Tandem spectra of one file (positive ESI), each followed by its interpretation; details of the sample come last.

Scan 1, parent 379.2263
1) m/z 119.086, relInt 86, annotation C9H11+
2) m/z 129.018, relInt 376
3) m/z 130.022, relInt 148
4) m/z 133.101, relInt 999
5) m/z 147.080, relInt 78, annotation C10H11O+
6) m/z 171.117, relInt 57, annotation C13H15+
7) m/z 185.081, relInt 159
8) m/z 186.084, relInt 157
9) m/z 199.112, relInt 82, annotation C14H15O+
10) m/z 241.122, relInt 98, annotation C16H17O2+
Result: Best ion formula, uncertain: C25H31O3+. Estimated probability 0.59. Eluted at 630 s.

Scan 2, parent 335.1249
1) m/z 81.070, relInt 169, annotation C6H9+
2) m/z 95.086, relInt 167, annotation C7H11+
3) m/z 109.065, relInt 131, annotation C7H9O+
4) m/z 109.102, relInt 164, annotation C8H13+
5) m/z 119.086, relInt 125, annotation C9H11+
6) m/z 121.101, relInt 127
7) m/z 133.101, relInt 162
8) m/z 145.101, relInt 112
9) m/z 317.210, relInt 129
10) m/z 335.125, relInt 999, annotation C19H20NaO4+ (precursor)
Result: [M+Na]+ of C19H20O4; probably Benzyl butyl phthalate, CCCCOC(=O)c1ccccc1C(=O)OCc1ccccc1 or a near isomer. Likely class: Benzene and substituted derivatives. Another ion of the same compound would help confirm this. Estimated probability 0.86. Eluted at 631 s.

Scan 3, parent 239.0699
1) m/z 81.070, relInt 108
2) m/z 83.086, relInt 40
3) m/z 91.055, relInt 999, annotation C7H7+
4) m/z 95.086, relInt 95
5) m/z 97.102, relInt 45
6) m/z 109.101, relInt 98
7) m/z 119.086, relInt 130
8) m/z 123.117, relInt 64
9) m/z 133.101, relInt 44
10) m/z 197.133, relInt 75
Result: [M+H-H2O]+ of C15H12O4; a weak lead is Monobenzyl phthalate, O=C(O)c1ccccc1C(=O)OCc1ccccc1 or something close to it. Estimated probability 0.54. Eluted at 631 s.

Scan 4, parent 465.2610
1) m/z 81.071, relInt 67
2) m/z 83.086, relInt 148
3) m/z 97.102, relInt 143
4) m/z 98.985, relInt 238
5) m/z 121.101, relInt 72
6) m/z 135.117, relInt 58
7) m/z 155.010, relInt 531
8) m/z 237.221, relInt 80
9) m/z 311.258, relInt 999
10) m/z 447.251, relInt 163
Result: Best ion formula, uncertain: C22H42O8P+. Eluted at 631 s.

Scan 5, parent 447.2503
1) m/z 83.086, relInt 371, annotation C6H11+
2) m/z 97.102, relInt 280, annotation C7H13+
3) m/z 98.985, relInt 460, annotation H4O4P+
4) m/z 121.102, relInt 182
5) m/z 137.000, relInt 963, annotation C3H6O4P+
6) m/z 149.023, relInt 234, annotation C8H5O3+
7) m/z 155.010, relInt 916, annotation C3H8O5P+
8) m/z 193.026, relInt 191, annotation C6H10O5P+
9) m/z 311.258, relInt 842
10) m/z 447.252, relInt 999, annotation C22H40O7P+ (precursor)
Result: Best ion formula, uncertain: C22H40O7P+. Likely class: Glycerophospholipids. Estimated probability 0.78. Eluted at 631 s.

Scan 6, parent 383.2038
1) m/z 95.086, relInt 172, annotation C7H11+
2) m/z 107.086, relInt 152, annotation C8H11+
3) m/z 109.101, relInt 149, annotation C8H13+
4) m/z 159.117, relInt 138, annotation C12H15+
5) m/z 193.122, relInt 201, annotation C12H17O2+
6) m/z 194.125, relInt 217
7) m/z 221.117, relInt 324
8) m/z 222.120, relInt 497
9) m/z 310.173, relInt 189
10) m/z 383.205, relInt 999, annotation C18H32NaO7+ (precursor)
Result: Ion formula C18H32NaO7+; adduct and structure open. Another ion of the same compound would help confirm this. Estimated probability 0.98. Eluted at 632 s.

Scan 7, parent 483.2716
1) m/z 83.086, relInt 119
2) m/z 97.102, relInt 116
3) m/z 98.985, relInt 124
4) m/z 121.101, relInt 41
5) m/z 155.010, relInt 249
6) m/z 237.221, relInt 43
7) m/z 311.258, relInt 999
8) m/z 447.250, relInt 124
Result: Ion formula C22H44O9P+; adduct and structure open. Eluted at 632 s.

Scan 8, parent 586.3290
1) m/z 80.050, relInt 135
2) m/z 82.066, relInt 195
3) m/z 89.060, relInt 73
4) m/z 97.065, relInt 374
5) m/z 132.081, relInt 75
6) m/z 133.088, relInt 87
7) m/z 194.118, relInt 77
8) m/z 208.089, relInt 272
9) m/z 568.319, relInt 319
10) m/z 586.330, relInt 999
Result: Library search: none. No confident formula. Small ions: 132.081 C9H10N+, 97.065 C6H9O+, 89.060 C4H9O2+, 82.066 C5H8N+, 80.050 C5H6N+. Eluted at 634 s.

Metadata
Source given for the study: environmental samples
Mass spectrometer: Q Exactive
Preparation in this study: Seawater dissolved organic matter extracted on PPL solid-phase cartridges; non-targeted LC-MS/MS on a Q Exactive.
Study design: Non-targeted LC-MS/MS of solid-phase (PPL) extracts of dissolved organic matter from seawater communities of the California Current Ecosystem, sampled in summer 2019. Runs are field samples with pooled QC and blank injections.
This injection: extract: PPL solid-phase extraction; setting: California Current Ecosystem, summer 2019; material: seawater dissolved organic matter, PPL extract
Data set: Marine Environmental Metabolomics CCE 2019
